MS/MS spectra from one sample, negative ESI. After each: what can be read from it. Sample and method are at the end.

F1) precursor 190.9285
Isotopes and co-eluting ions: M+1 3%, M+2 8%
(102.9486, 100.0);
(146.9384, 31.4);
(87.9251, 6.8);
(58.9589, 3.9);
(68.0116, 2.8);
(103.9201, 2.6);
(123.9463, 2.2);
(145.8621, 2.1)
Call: Reads as inorganic or metal-containing ion. Confidence 0.80. It comes off at 712 s. Collision energy 30.

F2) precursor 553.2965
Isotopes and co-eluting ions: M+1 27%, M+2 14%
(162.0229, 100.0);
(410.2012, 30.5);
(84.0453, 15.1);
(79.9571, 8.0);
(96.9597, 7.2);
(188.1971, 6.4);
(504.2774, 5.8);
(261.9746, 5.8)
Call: Best ion formula, uncertain: C30H46ClO7-. Another ion of the same compound would help confirm this. It comes off at 714 s. Collision energy 30.

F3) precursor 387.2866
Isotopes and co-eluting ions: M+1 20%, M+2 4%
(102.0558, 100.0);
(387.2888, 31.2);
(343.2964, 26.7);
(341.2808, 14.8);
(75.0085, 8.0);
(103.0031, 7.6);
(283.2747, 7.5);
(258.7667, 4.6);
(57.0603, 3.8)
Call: Best ion formula, uncertain: C20H39N2O5-. Confidence 0.66. It comes off at 718 s. Collision energy 30.
Peaks: 387.2888 = C20H39N2O5- (precursor); 343.2964 = C19H39N2O3- (loss of CO2); 341.2808 = C19H37N2O3- (loss of CH2O2); 283.2747 = C17H35N2O-; 103.0031 = C3H3O4-; 102.0558 = C4H8NO2-; 75.0085 = C2H3O3-

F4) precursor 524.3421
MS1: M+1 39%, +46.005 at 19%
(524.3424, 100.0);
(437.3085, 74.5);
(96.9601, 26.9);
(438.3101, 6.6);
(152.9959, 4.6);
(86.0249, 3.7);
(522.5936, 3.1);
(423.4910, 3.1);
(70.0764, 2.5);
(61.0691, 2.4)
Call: Formula candidates: C29H50NO5S- 0.68. If right, neutral C29H51NO5S, [M-H]-. Under C29H50NO5S-: fragments: 437.3085 C26H45O3S-, 96.9601 HO4S-, 86.0249 C3H4NO2-. It comes off at 710 s. Collision energy 30.

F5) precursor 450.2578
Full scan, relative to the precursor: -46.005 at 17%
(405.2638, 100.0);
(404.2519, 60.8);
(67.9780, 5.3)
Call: The ion is C25H37O7-. Likely class: Steroids and steroid derivatives. The selected precursor is its M+1 isotope peak. Confidence 0.93. It comes off at 712 s. Collision energy 30.

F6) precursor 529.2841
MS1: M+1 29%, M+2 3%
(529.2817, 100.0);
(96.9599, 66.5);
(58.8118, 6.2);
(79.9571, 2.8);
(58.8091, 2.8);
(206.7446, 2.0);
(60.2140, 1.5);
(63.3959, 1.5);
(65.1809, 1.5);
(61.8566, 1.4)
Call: Best ion formula, uncertain: C27H45O8S-. Another ion of the same compound would help confirm this. Confidence 0.57. It comes off at 705 s. Collision energy 30.
Peaks: 529.2817 = C27H45O8S- (precursor); 96.9599 = HO4S-

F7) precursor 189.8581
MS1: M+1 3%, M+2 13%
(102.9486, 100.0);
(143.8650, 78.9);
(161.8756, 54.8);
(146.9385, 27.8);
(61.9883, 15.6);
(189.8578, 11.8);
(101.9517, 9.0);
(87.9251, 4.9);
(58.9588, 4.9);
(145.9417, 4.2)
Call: Reads as inorganic or metal-containing ion. Confidence 0.80. It comes off at 717 s. Collision energy 30.

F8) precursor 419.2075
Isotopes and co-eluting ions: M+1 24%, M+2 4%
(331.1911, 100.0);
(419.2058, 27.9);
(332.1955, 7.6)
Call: Best ion formula, uncertain: C23H31O7-. Confidence 0.89. It comes off at 704 s. Collision energy 30.
Peaks: 419.2058 = C23H31O7- (precursor); 331.1911 = C20H27O4- (loss of C3H4O3)

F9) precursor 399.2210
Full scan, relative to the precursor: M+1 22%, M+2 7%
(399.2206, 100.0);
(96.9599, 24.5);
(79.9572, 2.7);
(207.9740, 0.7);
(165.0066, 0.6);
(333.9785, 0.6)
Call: Ion C21H35O5S-, likely [M-H]- of C21H36O5S; structure open. Confidence 0.81. It comes off at 704 s. Collision energy 30.
Peaks: 399.2206 = C21H35O5S- (precursor); 96.9599 = HO4S-
Possible structures for C21H36O5S [M-H]- (probability): CC(O)C1CCC2C3CCC4CC(OS(=O)(=O)O)CCC4(C)C3CCC12C (0.37); CC12CCCCC1CCC1C2CCC2(C)C(CC(O)OS(=O)(=O)O)CCC12 (0.14); CC(OS(=O)(=O)O)C1CCC2C3CCC4CC(O)CCC4(C)C3CCC12C (0.06); not listed (0.43)

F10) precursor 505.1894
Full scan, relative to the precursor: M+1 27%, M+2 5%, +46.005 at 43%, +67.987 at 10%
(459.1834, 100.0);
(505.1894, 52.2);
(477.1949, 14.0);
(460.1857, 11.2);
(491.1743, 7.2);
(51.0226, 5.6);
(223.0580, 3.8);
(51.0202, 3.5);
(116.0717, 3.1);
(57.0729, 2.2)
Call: Formula candidates: C27H26FN4O5- 0.16. Neutral losses: CO to 477.1949, CH2O2 to 459.1834. It comes off at 708 s. Collision energy 30.

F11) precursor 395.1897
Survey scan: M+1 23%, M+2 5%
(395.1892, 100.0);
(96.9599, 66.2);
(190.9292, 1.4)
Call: Likely pregnenolone sulfate, CC(=O)C1CCC2C3CC=C4CC(OS(=O)(=O)O)CCC4(C)C3CCC12C (C21H32O5S, [M-H]-). Confidence 0.75. It comes off at 711 s. Collision energy 30.
Peaks: 395.1892 = C21H31O5S- (precursor); 96.9599 = HO4S- hydrogen sulfate
Possible structures for C21H32O5S [M-H]- (probability): pregnenolone sulfate, CC(=O)C1CCC2C3CC=C4CC(OS(=O)(=O)O)CCC4(C)C3CCC12C (0.75); not listed (0.25)

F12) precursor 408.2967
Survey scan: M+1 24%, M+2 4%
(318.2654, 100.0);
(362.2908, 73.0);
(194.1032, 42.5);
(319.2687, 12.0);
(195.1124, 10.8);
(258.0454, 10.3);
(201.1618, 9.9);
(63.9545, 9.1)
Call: Best ion formula, uncertain: C20H42NO7-. This scan alone may not settle the call. Confidence 0.72. It comes off at 713 s. Collision energy 30.
Peaks: 362.2908 = C19H40NO5- (loss of CH2O2); 318.2654 = C17H36NO4- (loss of C3H6O3); 194.1032 = C7H16NO5-

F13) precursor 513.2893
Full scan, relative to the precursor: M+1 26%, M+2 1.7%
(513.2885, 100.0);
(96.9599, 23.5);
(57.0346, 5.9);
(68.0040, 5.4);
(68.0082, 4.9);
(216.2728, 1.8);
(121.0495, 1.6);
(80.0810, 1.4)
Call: Ion C27H45O7S-, likely [M-H]- of C27H46O7S; structure open. This scan alone may not settle the call. Confidence 0.90. It comes off at 714 s. Collision energy 30.
Peaks: 513.2885 = C27H45O7S- (precursor); 96.9599 = HO4S-; 57.0346 = C3H5O-
Possible structures for C27H46O7S [M-H]- (probability): eurysterol A sulfonic acid, CC(C)CCCC(C)C1CCC2C1(C)CCC1C23CC(O)C2(O)CC(OS(=O)(=O)O)CCC12CO3 (0.15); CC(C)CCCC(C)C1CCC2C3=CC(OS(=O)(=O)O)C4(O)CC(O)CCC4(C)C3(O)CCC21C (0.09); CC(C)CC(O)CC(C)C1CCC2C3CC4OC45C(O)C(OS(=O)(=O)O)CCC5(C)C3CCC12C (0.04); CC(CC=CC(C)C1CCC2C1(C)CCC1C3(C)CCC(O)CC3CC(O)C12O)COS(=O)(=O)O (0.03); not listed (0.69)

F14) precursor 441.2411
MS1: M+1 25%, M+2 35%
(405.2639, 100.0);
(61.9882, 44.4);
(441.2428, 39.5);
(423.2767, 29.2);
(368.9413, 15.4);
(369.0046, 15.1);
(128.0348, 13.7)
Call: Best ion formula, uncertain: C24H38ClO5-. This scan alone may not settle the call. It comes off at 708 s. Collision energy 30.

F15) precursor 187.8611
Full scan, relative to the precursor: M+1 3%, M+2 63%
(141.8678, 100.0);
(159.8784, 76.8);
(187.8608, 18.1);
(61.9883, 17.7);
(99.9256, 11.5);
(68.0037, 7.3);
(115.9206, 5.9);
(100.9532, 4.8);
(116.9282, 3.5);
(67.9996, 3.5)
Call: Reads as inorganic or metal-containing ion. Confidence 0.80. It comes off at 718 s. Collision energy 30.

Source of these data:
Mass spectrometer: Thermo Scientific Q Exactive Plus
MassIVE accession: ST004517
